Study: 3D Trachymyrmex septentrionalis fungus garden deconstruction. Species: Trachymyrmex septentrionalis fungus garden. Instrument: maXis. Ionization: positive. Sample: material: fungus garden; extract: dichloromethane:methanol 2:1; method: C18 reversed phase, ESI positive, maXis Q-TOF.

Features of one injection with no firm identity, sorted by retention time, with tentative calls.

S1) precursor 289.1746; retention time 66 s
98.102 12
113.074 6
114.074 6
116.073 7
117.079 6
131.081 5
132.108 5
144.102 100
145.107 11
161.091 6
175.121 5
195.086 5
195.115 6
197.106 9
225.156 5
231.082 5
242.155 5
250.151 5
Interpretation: Ion C13H25N2O5+, likely [M+H]+ of C13H24N2O5; structure open.
Assigned peaks: m/z 144.102 C7H14NO2+

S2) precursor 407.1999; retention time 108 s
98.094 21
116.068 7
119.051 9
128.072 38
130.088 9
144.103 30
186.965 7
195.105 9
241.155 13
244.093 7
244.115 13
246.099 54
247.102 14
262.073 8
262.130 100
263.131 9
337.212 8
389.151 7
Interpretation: Low-mass fragments fit 144.103 C7H14NO2+, 130.088 C6H12NO2+, 128.072 C6H10NO2+. Formula: undetermined. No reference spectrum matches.

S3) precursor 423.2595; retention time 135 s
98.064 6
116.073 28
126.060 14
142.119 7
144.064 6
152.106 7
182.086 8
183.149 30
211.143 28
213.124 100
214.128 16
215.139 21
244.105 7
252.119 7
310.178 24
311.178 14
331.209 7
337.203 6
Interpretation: Ion formula probably C21H35N4O5+.
Structure candidates for C21H34N4O5 [M+H]+, most likely first: CCC(C)C(N)C(=O)N1CCCC1C(=O)N1CCCC1C(=O)N1CCCC1C(=O)O (in silico) 0.05; CCC(C)C(NC(=O)C1CCCN1)C(=O)N1CCCC1C(=O)N1CCCC1C(=O)O (in silico) 0.03; CC(C)CC(N)C(=O)N1CCCC1C(=O)N1CCCC1C(=O)N1CCCC1C(=O)O (in silico) 0.03; not listed 0.89
Assigned peaks: m/z 311.178 C19H23N2O2+; m/z 310.178 C15H24N3O4+; m/z 215.139 C10H19N2O3+; m/z 213.124 C10H17N2O3+; m/z 183.149 C10H19N2O+

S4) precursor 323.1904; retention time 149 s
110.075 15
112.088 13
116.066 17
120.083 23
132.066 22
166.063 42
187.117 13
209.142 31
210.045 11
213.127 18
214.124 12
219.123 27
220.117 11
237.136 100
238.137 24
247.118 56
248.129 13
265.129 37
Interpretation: Low-mass fragments fit 132.066 C5H10NO3+. Formula: undetermined. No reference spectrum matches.

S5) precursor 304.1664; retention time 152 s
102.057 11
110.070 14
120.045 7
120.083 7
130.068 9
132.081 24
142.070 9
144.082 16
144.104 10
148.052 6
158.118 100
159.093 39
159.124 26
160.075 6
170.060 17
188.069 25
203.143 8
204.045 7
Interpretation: Tentatively Val-trp, CC(C)C(N)C(=O)NC(Cc1c[nH]c2ccccc12)C(=O)O or a related isomer (C16H21N3O3, [M+H]+). Class: Carboxylic acids and derivatives. This scan alone may not settle the call.
Structure candidates for C16H21N3O3 [M+H]+, most likely first: Val-trp, CC(C)C(N)C(=O)NC(Cc1c[nH]c2ccccc12)C(=O)O 0.22; tryptophylvaline, CC(C)C(NC(=O)C(N)Cc1c[nH]c2ccccc12)C(=O)O 0.03; 2-(2-aminopentanoylamino)-3-(1H-indol-3-yl)propanoic acid, CCCC(N)C(=O)NC(Cc1c[nH]c2ccccc12)C(=O)O 0.03; not listed 0.72
Assigned peaks: m/z 203.143 C14H19O+; m/z 170.060 C11H8NO+; m/z 159.093 C10H11N2+; m/z 158.118 C8H16NO2+; m/z 144.104 C7H14NO2+; m/z 144.082 C10H10N+; m/z 132.081 C9H10N+; m/z 120.045 C7H6NO+

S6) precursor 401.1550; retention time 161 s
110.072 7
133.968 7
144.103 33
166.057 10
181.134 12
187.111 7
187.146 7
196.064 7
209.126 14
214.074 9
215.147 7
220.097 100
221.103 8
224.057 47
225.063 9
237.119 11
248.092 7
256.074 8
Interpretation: Ion formula probably C17H25N2O9+.
Assigned peaks: m/z 248.092 C13H14NO4+; m/z 224.057 C10H10NO5+; m/z 220.097 C12H14NO3+; m/z 187.146 C9H19N2O2+; m/z 181.134 C10H17N2O+; m/z 144.103 C7H14NO2+

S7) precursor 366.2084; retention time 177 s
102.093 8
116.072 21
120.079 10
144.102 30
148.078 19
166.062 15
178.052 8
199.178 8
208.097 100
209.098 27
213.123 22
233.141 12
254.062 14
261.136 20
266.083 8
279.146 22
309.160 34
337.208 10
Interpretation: Low-mass fragments fit 116.072 C5H10NO2+, 102.093 C5H12NO+. Formula: undetermined. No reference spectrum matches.

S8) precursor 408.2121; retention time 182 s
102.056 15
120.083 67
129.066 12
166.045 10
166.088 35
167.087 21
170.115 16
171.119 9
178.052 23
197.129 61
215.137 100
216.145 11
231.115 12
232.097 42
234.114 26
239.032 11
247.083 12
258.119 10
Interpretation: Composition C20H30N3O6+; not identified further. This scan alone may not settle the call.
